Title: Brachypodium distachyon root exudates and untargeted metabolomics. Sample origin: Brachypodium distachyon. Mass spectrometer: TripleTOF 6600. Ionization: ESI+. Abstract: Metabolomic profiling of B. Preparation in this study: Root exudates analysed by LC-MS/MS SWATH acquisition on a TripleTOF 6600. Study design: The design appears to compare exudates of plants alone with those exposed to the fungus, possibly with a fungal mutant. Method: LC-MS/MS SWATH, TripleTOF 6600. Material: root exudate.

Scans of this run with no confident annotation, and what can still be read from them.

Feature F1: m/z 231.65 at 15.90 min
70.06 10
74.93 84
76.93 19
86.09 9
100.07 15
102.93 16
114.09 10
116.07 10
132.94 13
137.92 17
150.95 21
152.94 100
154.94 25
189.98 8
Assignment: Likely inorganic or metal-containing ion. Estimated probability 0.80.

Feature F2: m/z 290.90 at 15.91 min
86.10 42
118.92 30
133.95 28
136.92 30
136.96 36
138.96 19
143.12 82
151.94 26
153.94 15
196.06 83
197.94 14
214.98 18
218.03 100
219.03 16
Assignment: Likely inorganic or metal-containing ion. A better scan would help confirm this. Estimated probability 0.78.

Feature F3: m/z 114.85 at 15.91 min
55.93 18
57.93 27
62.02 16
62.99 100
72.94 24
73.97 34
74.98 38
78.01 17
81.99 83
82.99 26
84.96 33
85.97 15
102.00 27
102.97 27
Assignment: Likely inorganic or metal-containing ion. A better scan would help confirm this. Estimated probability 0.78.
